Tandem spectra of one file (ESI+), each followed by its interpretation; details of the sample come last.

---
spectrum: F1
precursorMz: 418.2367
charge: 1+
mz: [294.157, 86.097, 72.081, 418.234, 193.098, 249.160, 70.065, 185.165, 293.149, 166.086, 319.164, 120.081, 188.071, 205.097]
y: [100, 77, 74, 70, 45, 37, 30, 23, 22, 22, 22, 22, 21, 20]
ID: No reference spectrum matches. No confident formula. Fragments with one fitting formula: 120.081 C8H10N+, 86.097 C5H12N+, 72.081 C4H10N+, 70.065 C4H8N+. Commonly read as 120.081 (phenylalanine immonium), 86.097 (leucine or isoleucine immonium), 70.065 (proline immonium), though other structures fit. Eluted at 2.8 min.

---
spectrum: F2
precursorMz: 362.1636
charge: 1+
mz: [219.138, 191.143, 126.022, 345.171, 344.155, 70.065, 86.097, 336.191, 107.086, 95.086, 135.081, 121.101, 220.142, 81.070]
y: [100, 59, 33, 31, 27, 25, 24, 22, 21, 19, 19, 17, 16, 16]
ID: Ion formula probably C16H28NO6S+. Eluted at 3.0 min.
Annotated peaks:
- m/z 219.138 C14H19O2+ loss of C2H9NO4S
- m/z 191.143 C13H19O+ loss of C3H9NO5S
- m/z 135.081 C9H11O+
- m/z 126.022 C2H8NO3S+
- m/z 121.101 C9H13+
- m/z 107.086 C8H11+
- m/z 95.086 C7H11+
- m/z 86.097 C5H12N+
- m/z 81.070 C6H9+
- m/z 70.065 C4H8N+

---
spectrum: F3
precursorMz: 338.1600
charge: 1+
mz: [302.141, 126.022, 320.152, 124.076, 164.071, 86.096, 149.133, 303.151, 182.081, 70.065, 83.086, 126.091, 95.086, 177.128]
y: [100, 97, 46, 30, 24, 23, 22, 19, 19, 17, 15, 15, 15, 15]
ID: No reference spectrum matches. No confident formula. Fragments with one fitting formula: 149.133 C11H17+, 95.086 C7H11+, 86.096 C5H12N+, 83.086 C6H11+, 70.065 C4H8N+. Commonly read as 86.096 (leucine or isoleucine immonium), 70.065 (proline immonium), though other structures fit. Eluted at 3.0 min.

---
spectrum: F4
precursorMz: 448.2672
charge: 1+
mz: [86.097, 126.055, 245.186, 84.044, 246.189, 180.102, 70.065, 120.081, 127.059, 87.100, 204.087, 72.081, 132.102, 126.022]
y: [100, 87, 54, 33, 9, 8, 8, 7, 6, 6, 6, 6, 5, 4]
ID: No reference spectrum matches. No confident formula. Fragments with one fitting formula: 120.081 C8H10N+, 86.097 C5H12N+, 84.044 C4H6NO+, 72.081 C4H10N+, 70.065 C4H8N+. Commonly read as 86.097 (leucine or isoleucine immonium), 84.044 (glutamate or glutamine fragment), though other structures fit. Eluted at 2.9 min.

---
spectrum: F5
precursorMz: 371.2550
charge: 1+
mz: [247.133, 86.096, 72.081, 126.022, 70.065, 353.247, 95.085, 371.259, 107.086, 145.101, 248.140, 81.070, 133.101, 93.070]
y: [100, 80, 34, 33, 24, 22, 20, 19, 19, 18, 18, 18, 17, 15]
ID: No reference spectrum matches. No confident formula. Fragments with one fitting formula: 145.101 C11H13+, 133.101 C10H13+, 107.086 C8H11+, 95.085 C7H11+, 93.070 C7H9+, 86.096 C5H12N+, 81.070 C6H9+, 72.081 C4H10N+, 70.065 C4H8N+. Commonly read as 86.096 (leucine or isoleucine immonium), 70.065 (proline immonium), though other structures fit. Eluted at 3.0 min.

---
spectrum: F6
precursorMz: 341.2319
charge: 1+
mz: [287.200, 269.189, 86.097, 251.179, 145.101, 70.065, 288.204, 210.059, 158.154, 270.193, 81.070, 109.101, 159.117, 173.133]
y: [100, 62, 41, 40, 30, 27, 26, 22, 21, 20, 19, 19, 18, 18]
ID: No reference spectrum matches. No confident formula. Losses from the precursor: 3 H2O to 287.200. Fragments with one fitting formula: 173.133 C13H17+, 159.117 C12H15+, 145.101 C11H13+, 109.101 C8H13+, 86.097 C5H12N+, 81.070 C6H9+, 70.065 C4H8N+. Commonly read as 86.097 (leucine or isoleucine immonium), 70.065 (proline immonium), though other structures fit. Eluted at 2.8 min.

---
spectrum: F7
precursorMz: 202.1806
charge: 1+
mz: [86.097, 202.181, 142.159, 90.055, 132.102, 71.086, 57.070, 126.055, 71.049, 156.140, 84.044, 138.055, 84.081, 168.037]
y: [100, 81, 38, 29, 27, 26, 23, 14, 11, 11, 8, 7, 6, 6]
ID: Tentatively CCCCCC(CC)NC(C)C(=O)O (C11H23NO2, [M+H]+). Class: Carboxylic acids and derivatives. Eluted at 2.8 min.
Chance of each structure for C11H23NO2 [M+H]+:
- CCCCCC(CC)NC(C)C(=O)O 55%
- 4-methyl-2-(pentan-2-ylamino)pentanoic acid, CCCC(C)NC(CC(C)C)C(=O)O 8%
- CCCCCC(CC)NCCC(=O)O (in silico) 3%
- none of these 34%
Annotated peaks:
- m/z 202.181 precursor
- m/z 142.159 C9H20N+ loss of C2H4O2
- m/z 132.102 C6H14NO2+ loss of C5H10
- m/z 90.055 C3H8NO2+ loss of C8H16
- m/z 86.097 C5H12N+ loss of C6H12O2
- m/z 84.081 C5H10N+ loss of C6H14O2
- m/z 84.044 C4H6NO+ loss of C7H18O
- m/z 71.086 C5H11+ loss of C6H13NO2
- m/z 71.049 C4H7O+ loss of C7H17NO
- m/z 57.070 C4H9+ loss of C7H15NO2

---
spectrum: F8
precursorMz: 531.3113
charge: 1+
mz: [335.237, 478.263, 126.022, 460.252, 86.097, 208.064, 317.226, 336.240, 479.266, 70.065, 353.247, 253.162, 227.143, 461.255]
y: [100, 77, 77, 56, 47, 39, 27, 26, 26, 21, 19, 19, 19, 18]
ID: Tentatively 7-oxo-taurodeoxycholate, CC(CCC(=O)NCCS(=O)(=O)O)C1CCC2C3C(=O)CC4CC(O)CCC4(C)C3CC(O)C12C or a related isomer (C26H43NO7S, [M+NH4]+). Class: Steroids and steroid derivatives. Eluted at 2.9 min.
Chance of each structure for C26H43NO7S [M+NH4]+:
- 7-oxo-taurodeoxycholate, CC(CCC(=O)NCCS(=O)(=O)O)C1CCC2C3C(=O)CC4CC(O)CCC4(C)C3CC(O)C12C 39%
- none of these 61%
Annotated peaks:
- m/z 478.263 C26H40NO5S+ loss of 2 H2O + NH3
- m/z 460.252 C26H38NO4S+ loss of H9NO3
- m/z 253.162 C15H25OS+
- m/z 227.143 C16H19O+
- m/z 208.064 C7H14NO4S+
- m/z 126.022 C2H8NO3S+
- m/z 86.097 C5H12N+
- m/z 70.065 C4H8N+

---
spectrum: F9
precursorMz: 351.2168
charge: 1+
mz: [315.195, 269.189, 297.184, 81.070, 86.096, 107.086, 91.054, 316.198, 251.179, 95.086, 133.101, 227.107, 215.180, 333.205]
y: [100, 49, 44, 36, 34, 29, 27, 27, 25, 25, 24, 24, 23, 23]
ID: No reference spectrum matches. No confident formula. Losses from the precursor: 2 H2O to 315.195, 3 H2O to 297.184. Fragments with one fitting formula: 133.101 C10H13+, 107.086 C8H11+, 95.086 C7H11+, 91.054 C7H7+, 86.096 C5H12N+, 81.070 C6H9+. Commonly read as 91.054 (benzyl or tropylium), 86.096 (leucine or isoleucine immonium), though other structures fit. Eluted at 2.9 min.

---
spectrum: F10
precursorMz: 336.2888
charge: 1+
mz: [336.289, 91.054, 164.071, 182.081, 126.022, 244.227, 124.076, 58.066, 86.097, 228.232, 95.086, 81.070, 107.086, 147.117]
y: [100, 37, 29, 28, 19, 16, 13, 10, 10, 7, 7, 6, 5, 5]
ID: Likely formula C21H38NO2 ([M]+, ion C21H38NO2+). Eluted at 2.9 min.
Chance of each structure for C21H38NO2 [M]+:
- C[N+](C)(CCCCCCCCCCC(O)CO)Cc1ccccc1 (in silico) 20%
- none of these 80%
Annotated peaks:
- m/z 336.289 precursor
- m/z 244.227 C14H30NO2+ loss of C7H8
- m/z 228.232 C14H30NO+ loss of C7H8O
- m/z 147.117 C11H15+ loss of C10H23NO2
- m/z 124.076 C7H10NO+
- m/z 107.086 C8H11+
- m/z 95.086 C7H11+
- m/z 91.054 C7H7+
- m/z 86.097 C5H12N+
- m/z 81.070 C6H9+
- m/z 58.066 C3H8N+

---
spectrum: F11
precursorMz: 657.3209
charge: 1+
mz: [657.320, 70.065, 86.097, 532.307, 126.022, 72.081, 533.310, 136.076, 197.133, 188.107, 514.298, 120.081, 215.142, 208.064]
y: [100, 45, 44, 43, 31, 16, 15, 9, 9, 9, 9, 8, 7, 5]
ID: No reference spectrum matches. No confident formula. Fragments with one fitting formula: 120.081 C8H10N+, 86.097 C5H12N+, 72.081 C4H10N+, 70.065 C4H8N+. Commonly read as 120.081 (phenylalanine immonium), 86.097 (leucine or isoleucine immonium), 70.065 (proline immonium), though other structures fit. Eluted at 2.9 min.

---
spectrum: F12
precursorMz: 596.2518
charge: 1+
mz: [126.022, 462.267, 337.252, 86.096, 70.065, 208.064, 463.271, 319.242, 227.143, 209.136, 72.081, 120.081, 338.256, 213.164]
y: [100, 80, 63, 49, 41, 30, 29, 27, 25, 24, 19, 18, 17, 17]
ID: Tentatively 3-Sulfocholyltaurine, CC(CCC(=O)NCCS(=O)(=O)O)C1CCC2C3C(O)CC4CC(OS(=O)(=O)O)CCC4(C)C3CC(O)C12C or a related isomer (C26H45NO10S2, [M+H]+). Class: Steroids and steroid derivatives. Eluted at 2.8 min.
Chance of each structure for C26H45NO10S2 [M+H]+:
- 3-Sulfocholyltaurine, CC(CCC(=O)NCCS(=O)(=O)O)C1CCC2C3C(O)CC4CC(OS(=O)(=O)O)CCC4(C)C3CC(O)C12C 14%
- none of these 86%
Annotated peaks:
- m/z 337.252 C24H33O+
- m/z 319.242 C24H31+
- m/z 227.143 C16H19O+
- m/z 213.164 C16H21+
- m/z 209.136 C13H21S+
- m/z 208.064 C7H14NO4S+
- m/z 126.022 C2H8NO3S+
- m/z 120.081 C8H10N+
- m/z 86.096 C5H12N+
- m/z 72.081 C4H10N+
- m/z 70.065 C4H8N+

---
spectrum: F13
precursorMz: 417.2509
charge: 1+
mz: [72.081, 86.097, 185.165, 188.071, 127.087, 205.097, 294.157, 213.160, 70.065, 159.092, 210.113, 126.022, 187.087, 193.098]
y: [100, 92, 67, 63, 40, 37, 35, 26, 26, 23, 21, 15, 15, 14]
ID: Tentatively CC(C)CC(NC(=O)C(N)C(C)C)C(=O)NC(Cc1c[nH]c2ccccc12)C(=O)O or a related isomer (C22H32N4O4, [M+H]+). Class: Polypeptides. Eluted at 2.9 min.
Chance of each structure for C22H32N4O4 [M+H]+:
- CC(C)CC(NC(=O)C(N)C(C)C)C(=O)NC(Cc1c[nH]c2ccccc12)C(=O)O 14%
- CCC(C)C(NC(=O)C(N)C(C)C)C(=O)NC(Cc1c[nH]c2ccccc12)C(=O)O 5%
- none of these 81%
Annotated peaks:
- m/z 294.157 C15H22N2O4+•
- m/z 213.160 C11H21N2O2+
- m/z 210.113 C11H16NO3+
- m/z 205.097 C11H13N2O2+
- m/z 193.098 C10H13N2O2+
- m/z 188.071 C11H10NO2+
- m/z 187.087 C11H11N2O+
- m/z 185.165 C10H21N2O+
- m/z 159.092 C10H11N2+
- m/z 127.087 C6H11N2O+
- m/z 86.097 C5H12N+
- m/z 72.081 C4H10N+
- m/z 70.065 C4H8N+

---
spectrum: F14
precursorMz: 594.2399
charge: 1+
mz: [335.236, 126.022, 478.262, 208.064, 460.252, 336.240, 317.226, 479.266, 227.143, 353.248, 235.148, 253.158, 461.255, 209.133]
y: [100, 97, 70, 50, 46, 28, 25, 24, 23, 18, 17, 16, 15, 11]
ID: Likely formula C26H43NO10S2 ([M+H]+, ion C26H44NO10S2+). Class: Steroids and steroid derivatives. Eluted at 2.9 min.
Annotated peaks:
- m/z 353.248 C24H33O2+
- m/z 335.236 C24H31O+
- m/z 317.226 C24H29+
- m/z 253.158 C18H21O+
- m/z 235.148 C18H19+
- m/z 227.143 C16H19O+
- m/z 209.133 C16H17+
- m/z 208.064 C7H14NO4S+
- m/z 126.022 C2H8NO3S+

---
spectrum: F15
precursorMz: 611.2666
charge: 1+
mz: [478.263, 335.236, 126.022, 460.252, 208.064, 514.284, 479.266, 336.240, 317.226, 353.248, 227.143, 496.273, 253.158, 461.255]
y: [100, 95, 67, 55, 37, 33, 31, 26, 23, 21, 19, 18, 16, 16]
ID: Likely formula C26H43NO10S2 ([M+NH4]+, ion C26H47N2O10S2+). Class: Steroids and steroid derivatives. Eluted at 2.9 min.
Annotated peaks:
- m/z 514.284 C26H44NO7S+ loss of H3NO3S
- m/z 496.273 C23H46NO6S2+ loss of C3HNO4
- m/z 227.143 C16H19O+
- m/z 208.064 C7H14NO4S+
- m/z 126.022 C2H8NO3S+

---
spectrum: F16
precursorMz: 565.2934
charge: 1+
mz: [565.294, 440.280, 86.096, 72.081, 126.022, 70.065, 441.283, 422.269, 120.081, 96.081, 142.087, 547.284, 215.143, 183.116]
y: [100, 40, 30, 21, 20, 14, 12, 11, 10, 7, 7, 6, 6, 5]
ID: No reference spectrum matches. Formula candidates: C29H45N2O7S+, score 0.24. Losses from the precursor: H2O to 547.284. Fragments with one fitting formula: 120.081 C8H10N+, 96.081 C6H10N+, 86.096 C5H12N+, 72.081 C4H10N+, 70.065 C4H8N+. Commonly read as 120.081 (phenylalanine immonium), 86.096 (leucine or isoleucine immonium), 70.065 (proline immonium), though other structures fit. Eluted at 2.9 min.

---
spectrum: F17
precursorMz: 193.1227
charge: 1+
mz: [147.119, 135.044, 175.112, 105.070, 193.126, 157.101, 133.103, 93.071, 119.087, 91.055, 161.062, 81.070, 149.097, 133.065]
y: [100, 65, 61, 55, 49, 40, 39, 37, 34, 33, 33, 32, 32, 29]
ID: The ion is C12H17O2+. May be an in-source fragment. Eluted at 2.9 min.
Annotated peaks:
- m/z 175.112 C12H15O+ loss of H2O
- m/z 157.101 C12H13+ loss of 2 H2O
- m/z 149.097 C10H13O+ loss of C2H4O
- m/z 135.044 C8H7O2+ loss of C4H10
- m/z 133.065 C9H9O+ loss of C3H8O
- m/z 105.070 C8H9+ loss of C4H8O2
- m/z 93.071 C7H9+ loss of C5H8O2
- m/z 91.055 C7H7+ loss of C5H10O2
- m/z 81.070 C6H9+ loss of C6H8O2

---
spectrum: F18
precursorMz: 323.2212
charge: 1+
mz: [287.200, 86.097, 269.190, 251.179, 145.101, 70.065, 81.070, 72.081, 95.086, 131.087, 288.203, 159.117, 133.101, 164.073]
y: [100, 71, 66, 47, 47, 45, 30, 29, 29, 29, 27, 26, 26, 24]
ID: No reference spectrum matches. No confident formula. Losses from the precursor: 2 H2O to 287.200, 3 H2O to 269.190. Fragments with one fitting formula: 159.117 C12H15+, 145.101 C11H13+, 133.101 C10H13+, 95.086 C7H11+, 86.097 C5H12N+, 81.070 C6H9+, 72.081 C4H10N+, 70.065 C4H8N+. Commonly read as 86.097 (leucine or isoleucine immonium), 70.065 (proline immonium), though other structures fit. Eluted at 2.8 min.

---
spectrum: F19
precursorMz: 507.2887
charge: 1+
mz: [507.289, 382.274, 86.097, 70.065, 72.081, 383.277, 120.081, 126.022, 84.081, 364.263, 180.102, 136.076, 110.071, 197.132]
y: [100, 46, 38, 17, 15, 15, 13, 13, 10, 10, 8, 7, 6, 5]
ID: Ion formula probably C27H43N2O5S+. Another ion of the same compound would help confirm this. Eluted at 2.9 min.
Annotated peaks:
- m/z 507.289 precursor
- m/z 382.274 C25H36NO2+ loss of C2H7NO3S
- m/z 364.263 C25H34NO+ loss of C2H9NO4S
- m/z 197.132 C15H17+
- m/z 180.102 C10H14NO2+
- m/z 136.076 C8H10NO+
- m/z 126.022 C2H8NO3S+
- m/z 120.081 C8H10N+
- m/z 86.097 C5H12N+
- m/z 84.081 C5H10N+
- m/z 72.081 C4H10N+
- m/z 70.065 C4H8N+

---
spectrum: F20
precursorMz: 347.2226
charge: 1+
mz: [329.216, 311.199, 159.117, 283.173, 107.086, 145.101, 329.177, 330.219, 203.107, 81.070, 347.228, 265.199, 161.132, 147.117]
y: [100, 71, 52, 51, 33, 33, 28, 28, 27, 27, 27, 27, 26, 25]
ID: Likely formula C21H30O4 ([M+H]+, ion C21H31O4+). Eluted at 2.9 min.
Annotated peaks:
- m/z 311.199 C21H27O2+ loss of 2 H2O
- m/z 203.107 C13H15O2+ loss of C8H16O2
- m/z 161.132 C12H17+ loss of C9H14O4
- m/z 159.117 C12H15+ loss of C9H16O4
- m/z 147.117 C11H15+
- m/z 145.101 C11H13+
- m/z 107.086 C8H11+
- m/z 81.070 C6H9+

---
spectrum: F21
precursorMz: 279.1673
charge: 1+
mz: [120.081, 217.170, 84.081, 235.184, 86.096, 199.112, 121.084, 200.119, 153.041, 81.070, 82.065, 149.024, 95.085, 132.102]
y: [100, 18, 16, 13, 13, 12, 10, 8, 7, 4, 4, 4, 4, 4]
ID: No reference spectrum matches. No confident formula. Fragments with one fitting formula: 86.096 C5H12N+, 84.081 C5H10N+. Commonly read as 84.081 (lysine or pipecolate immonium), though other structures fit. Eluted at 3.0 min.

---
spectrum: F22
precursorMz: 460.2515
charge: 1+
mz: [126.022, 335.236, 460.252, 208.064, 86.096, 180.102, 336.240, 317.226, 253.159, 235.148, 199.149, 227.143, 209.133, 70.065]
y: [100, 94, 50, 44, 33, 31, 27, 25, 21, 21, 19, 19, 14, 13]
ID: Ion formula probably C26H38NO4S+. Eluted at 3.0 min.
Annotated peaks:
- m/z 460.252 precursor
- m/z 335.236 C24H31O+ loss of C2H7NO3S
- m/z 317.226 C24H29+ loss of C2H9NO4S
- m/z 253.159 C18H21O+
- m/z 235.148 C18H19+
- m/z 227.143 C16H19O+
- m/z 209.133 C16H17+
- m/z 208.064 C7H14NO4S+
- m/z 199.149 C15H19+
- m/z 180.102 C10H14NO2+
- m/z 126.022 C2H8NO3S+
- m/z 86.096 C5H12N+
- m/z 70.065 C4H8N+

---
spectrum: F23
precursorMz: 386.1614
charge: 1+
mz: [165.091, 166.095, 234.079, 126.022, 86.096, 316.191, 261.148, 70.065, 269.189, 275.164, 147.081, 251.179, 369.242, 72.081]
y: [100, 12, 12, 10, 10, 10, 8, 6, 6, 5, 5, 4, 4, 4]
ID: Tentatively alpha-CEHC taurine, Cc1c(C)c2c(c(C)c1O)CCC(C)(CCC(=O)NCCS(=O)(=O)O)O2 (C18H27NO6S, [M+H]+). Eluted at 3.0 min.
Chance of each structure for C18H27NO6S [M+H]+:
- alpha-CEHC taurine, Cc1c(C)c2c(c(C)c1O)CCC(C)(CCC(=O)NCCS(=O)(=O)O)O2 65%
- none of these 35%
Annotated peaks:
- m/z 275.164 C17H23O3+ loss of CH5NO3S
- m/z 261.148 C16H21O3+ loss of C2H7NO3S
- m/z 234.079 C9H16NO4S+ loss of C9H12O2
- m/z 165.091 C10H13O2+
- m/z 147.081 C10H11O+
- m/z 126.022 C2H8NO3S+
- m/z 86.096 C5H12N+
- m/z 70.065 C4H8N+

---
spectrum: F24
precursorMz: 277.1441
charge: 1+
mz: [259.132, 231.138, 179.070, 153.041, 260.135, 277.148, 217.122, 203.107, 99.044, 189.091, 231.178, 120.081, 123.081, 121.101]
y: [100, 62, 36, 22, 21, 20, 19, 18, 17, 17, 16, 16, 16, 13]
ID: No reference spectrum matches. No confident formula. Losses from the precursor: H2O to 259.132, CH2O2 to 231.138, C2H4O2 to 217.122. Fragments with one fitting formula: 121.101 C9H13+, 120.081 C8H10N+. Commonly read as 120.081 (phenylalanine immonium), though other structures fit. Eluted at 3.0 min.

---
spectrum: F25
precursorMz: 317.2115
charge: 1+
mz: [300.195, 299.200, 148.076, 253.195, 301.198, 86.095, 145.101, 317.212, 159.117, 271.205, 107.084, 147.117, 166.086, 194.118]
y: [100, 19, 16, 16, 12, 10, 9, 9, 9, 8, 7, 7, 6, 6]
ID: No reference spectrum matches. No confident formula. Losses from the precursor: H2O to 299.200, CH2O2 + H2O to 253.195. Fragments with one fitting formula: 159.117 C12H15+, 147.117 C11H15+, 145.101 C11H13+. Eluted at 2.8 min.

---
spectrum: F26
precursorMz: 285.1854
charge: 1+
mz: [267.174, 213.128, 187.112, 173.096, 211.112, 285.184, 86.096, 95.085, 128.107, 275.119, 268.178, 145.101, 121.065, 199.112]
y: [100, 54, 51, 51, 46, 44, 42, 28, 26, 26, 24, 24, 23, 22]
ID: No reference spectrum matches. No confident formula. Losses from the precursor: H2O to 267.174. Fragments with one fitting formula: 145.101 C11H13+, 95.085 C7H11+, 86.096 C5H12N+. Commonly read as 86.096 (leucine or isoleucine immonium), though other structures fit. Eluted at 2.9 min.

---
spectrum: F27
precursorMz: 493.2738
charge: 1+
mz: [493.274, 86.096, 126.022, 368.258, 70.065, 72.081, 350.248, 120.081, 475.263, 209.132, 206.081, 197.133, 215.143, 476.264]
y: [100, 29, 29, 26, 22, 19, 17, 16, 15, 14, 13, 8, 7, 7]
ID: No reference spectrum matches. Formula candidates: C26H41N2O5S+, score 0.41. Losses from the precursor: H2O to 475.263. Fragments with one fitting formula: 120.081 C8H10N+, 86.096 C5H12N+, 72.081 C4H10N+, 70.065 C4H8N+. Commonly read as 120.081 (phenylalanine immonium), 86.096 (leucine or isoleucine immonium), 70.065 (proline immonium), though other structures fit. Eluted at 2.9 min.

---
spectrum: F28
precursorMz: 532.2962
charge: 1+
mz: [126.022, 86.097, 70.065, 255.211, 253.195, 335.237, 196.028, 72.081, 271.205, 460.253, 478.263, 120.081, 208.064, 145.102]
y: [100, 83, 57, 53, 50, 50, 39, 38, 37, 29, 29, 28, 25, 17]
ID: Likely formula C26H45NO8S ([M+H]+, ion C26H46NO8S+). Class: Steroids and steroid derivatives. Eluted at 2.8 min.
Annotated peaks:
- m/z 478.263 C26H40NO5S+ loss of 3 H2O
- m/z 460.253 C26H38NO4S+ loss of H8O4
- m/z 335.237 C24H31O+ loss of C2H15NO7S
- m/z 271.205 C19H27O+
- m/z 255.211 C19H27+
- m/z 253.195 C19H25+
- m/z 208.064 C7H14NO4S+
- m/z 196.028 C5H10NO5S+
- m/z 145.102 C11H13+
- m/z 126.022 C2H8NO3S+
- m/z 120.081 C8H10N+
- m/z 86.097 C5H12N+
- m/z 72.081 C4H10N+
- m/z 70.065 C4H8N+

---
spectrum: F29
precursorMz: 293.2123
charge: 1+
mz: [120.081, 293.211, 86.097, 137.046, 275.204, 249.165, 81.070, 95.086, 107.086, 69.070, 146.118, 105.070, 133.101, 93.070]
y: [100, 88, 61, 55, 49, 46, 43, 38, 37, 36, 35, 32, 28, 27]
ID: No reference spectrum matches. No confident formula. Fragments with one fitting formula: 133.101 C10H13+, 107.086 C8H11+, 105.070 C8H9+, 95.086 C7H11+, 93.070 C7H9+, 86.097 C5H12N+, 81.070 C6H9+, 69.070 C5H9+. Commonly read as 86.097 (leucine or isoleucine immonium), though other structures fit. Eluted at 3.0 min.

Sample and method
Species: Mus musculus
MS platform: Q-Exactive
Study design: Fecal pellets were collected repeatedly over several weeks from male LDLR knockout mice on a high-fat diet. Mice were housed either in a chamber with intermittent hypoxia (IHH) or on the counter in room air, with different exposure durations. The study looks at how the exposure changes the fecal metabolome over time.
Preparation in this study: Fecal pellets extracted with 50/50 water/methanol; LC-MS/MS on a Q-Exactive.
Sample metadata: time: collection 13; genotype: LDLR knockout; setting: On counter; medium: high-fat diet; treatment: room air control; dose: 6 weeks; latitude and longitude as deposited: 32.84 N, 117.26 W; extract: 50/50 water/methanol; cage: 8; material: feces
Study: Mouse Fecal Metabolites
